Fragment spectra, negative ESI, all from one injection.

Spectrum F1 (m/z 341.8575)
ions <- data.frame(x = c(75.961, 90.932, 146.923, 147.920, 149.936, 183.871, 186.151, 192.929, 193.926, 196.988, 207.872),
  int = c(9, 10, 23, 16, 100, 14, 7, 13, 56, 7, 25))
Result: Likely inorganic or metal-containing ion. Observed at 6.3 min. Energy setting: 21.5.

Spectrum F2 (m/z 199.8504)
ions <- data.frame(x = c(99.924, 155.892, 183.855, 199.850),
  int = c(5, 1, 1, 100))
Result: Likely inorganic or metal-containing ion. This scan alone may not settle the call. Observed at 6.4 min. Energy setting: 21.5.

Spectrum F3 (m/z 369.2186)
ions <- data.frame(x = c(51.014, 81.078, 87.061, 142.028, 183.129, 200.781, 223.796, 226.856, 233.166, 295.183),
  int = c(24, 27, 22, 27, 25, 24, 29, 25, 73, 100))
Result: Best ion formula, uncertain: C22H29N2O3-. This scan alone may not settle the call. Much of the strong signal is not assigned to this ion. Observed at 6.4 min. Energy setting: 21.5.

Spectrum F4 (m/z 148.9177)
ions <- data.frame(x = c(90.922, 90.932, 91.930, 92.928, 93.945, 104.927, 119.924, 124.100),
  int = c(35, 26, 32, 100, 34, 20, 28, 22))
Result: Likely inorganic or metal-containing ion. Observed at 6.4 min. Energy setting: 21.5.

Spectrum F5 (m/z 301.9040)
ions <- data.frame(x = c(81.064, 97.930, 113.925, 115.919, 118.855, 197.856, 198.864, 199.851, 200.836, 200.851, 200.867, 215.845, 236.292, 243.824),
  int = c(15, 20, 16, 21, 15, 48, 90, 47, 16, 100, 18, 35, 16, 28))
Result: Likely inorganic or metal-containing ion. Observed at 6.4 min. Energy setting: 21.5.

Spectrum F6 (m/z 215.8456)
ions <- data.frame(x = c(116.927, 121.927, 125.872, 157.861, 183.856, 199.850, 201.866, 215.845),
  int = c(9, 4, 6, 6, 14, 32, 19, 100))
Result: Likely inorganic or metal-containing ion. Observed at 6.4 min. Energy setting: 21.5.

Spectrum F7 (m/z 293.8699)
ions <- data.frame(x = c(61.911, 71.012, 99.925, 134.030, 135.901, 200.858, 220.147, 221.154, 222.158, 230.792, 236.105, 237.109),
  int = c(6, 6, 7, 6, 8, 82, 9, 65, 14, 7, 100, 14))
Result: Likely inorganic or metal-containing ion. The spectrum may be mixed. Observed at 6.3 min. Energy setting: 21.5.

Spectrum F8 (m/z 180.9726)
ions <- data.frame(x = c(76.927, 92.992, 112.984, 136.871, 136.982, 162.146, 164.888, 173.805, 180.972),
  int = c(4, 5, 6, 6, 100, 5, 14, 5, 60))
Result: Likely inorganic or metal-containing ion. Observed at 6.3 min. Energy setting: 21.5.

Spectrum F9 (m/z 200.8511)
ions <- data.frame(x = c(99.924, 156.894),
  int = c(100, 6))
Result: Likely inorganic or metal-containing ion. This scan alone may not settle the call. The spectrum may be mixed. Observed at 6.4 min. Energy setting: 21.5.

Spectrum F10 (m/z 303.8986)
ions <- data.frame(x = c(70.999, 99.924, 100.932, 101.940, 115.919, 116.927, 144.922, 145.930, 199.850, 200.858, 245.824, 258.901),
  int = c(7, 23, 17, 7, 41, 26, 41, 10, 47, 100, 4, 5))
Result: Likely inorganic or metal-containing ion. Observed at 6.3 min. Energy setting: 21.5.

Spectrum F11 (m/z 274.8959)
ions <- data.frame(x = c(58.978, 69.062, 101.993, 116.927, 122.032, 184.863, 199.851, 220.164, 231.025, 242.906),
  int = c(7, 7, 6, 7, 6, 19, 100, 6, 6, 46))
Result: Likely inorganic or metal-containing ion. Observed at 6.4 min. Energy setting: 21.5.

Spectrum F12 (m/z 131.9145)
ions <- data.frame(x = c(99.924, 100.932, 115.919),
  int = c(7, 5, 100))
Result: Likely inorganic or metal-containing ion. This scan alone may not settle the call. Observed at 6.4 min. Energy setting: 21.5.

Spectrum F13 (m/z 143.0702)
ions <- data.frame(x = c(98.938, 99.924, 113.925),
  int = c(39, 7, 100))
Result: Likely inorganic or metal-containing ion. The spectrum may be mixed. Observed at 6.4 min. Energy setting: 21.5.

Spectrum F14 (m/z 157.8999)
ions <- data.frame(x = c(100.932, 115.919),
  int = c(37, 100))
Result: Likely inorganic or metal-containing ion. Observed at 6.3 min. Energy setting: 21.5.

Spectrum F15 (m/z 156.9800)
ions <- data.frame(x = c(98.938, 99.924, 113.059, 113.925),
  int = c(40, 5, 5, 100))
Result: Likely inorganic or metal-containing ion. Observed at 6.3 min. Energy setting: 21.5.

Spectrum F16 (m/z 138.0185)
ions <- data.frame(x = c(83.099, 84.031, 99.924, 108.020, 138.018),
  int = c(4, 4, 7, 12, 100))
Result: Likely inorganic or metal-containing ion. This scan alone may not settle the call. Observed at 6.3 min. Energy setting: 21.5.

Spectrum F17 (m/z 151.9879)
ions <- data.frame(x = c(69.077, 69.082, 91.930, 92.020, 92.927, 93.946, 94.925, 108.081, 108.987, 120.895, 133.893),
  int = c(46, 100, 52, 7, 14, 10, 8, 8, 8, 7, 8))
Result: Likely inorganic or metal-containing ion. This scan alone may not settle the call. Observed at 6.4 min. Energy setting: 21.5.

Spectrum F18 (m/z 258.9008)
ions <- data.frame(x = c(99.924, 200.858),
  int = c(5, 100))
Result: Likely inorganic or metal-containing ion. This scan alone may not settle the call. Observed at 6.4 min. Energy setting: 21.5.

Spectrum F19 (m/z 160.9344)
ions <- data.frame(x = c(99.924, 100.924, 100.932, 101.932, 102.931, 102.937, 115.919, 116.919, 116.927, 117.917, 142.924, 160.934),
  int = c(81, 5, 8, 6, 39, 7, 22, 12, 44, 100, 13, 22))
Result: Likely inorganic or metal-containing ion. The spectrum may be mixed. Observed at 6.3 min. Energy setting: 21.5.

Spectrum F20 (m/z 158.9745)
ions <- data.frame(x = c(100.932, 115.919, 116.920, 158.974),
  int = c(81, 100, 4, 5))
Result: Likely inorganic or metal-containing ion. Observed at 6.3 min. Energy setting: 21.5.

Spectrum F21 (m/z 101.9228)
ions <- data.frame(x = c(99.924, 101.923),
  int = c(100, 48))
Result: Likely inorganic or metal-containing ion. This scan alone may not settle the call. The spectrum may be mixed. Observed at 6.3 min. Energy setting: 21.5.

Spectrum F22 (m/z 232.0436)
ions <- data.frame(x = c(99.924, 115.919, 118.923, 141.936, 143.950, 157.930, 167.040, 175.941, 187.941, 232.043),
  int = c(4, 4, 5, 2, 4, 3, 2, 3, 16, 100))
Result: Likely inorganic or metal-containing ion. Observed at 6.4 min. Energy setting: 21.5.

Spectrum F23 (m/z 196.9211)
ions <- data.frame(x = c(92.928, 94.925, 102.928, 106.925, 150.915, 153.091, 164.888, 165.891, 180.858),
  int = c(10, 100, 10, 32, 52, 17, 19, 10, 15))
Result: Likely inorganic or metal-containing ion. Observed at 6.4 min. Energy setting: 21.5.

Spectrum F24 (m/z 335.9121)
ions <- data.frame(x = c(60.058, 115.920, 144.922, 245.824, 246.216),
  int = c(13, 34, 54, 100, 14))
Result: Likely inorganic or metal-containing ion. Observed at 6.3 min. Energy setting: 21.5.

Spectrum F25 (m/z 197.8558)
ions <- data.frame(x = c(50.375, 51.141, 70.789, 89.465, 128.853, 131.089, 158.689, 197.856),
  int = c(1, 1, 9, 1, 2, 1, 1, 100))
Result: Likely inorganic or metal-containing ion. This scan alone may not settle the call. Observed at 6.3 min. Energy setting: 21.5.

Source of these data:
Source: Solanum lycopersicum
Mass spectrometer: Thermo Q Exactive Plus Orbitrap
Preparation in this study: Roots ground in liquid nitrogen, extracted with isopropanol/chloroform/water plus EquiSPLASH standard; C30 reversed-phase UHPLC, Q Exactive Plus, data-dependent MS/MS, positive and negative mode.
Material: roots
Extract: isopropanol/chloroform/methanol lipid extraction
Method: C30 reversed phase, negative mode
Strain: Moneymaker
Treatment: hypoxia (48 h waterlogging)
Data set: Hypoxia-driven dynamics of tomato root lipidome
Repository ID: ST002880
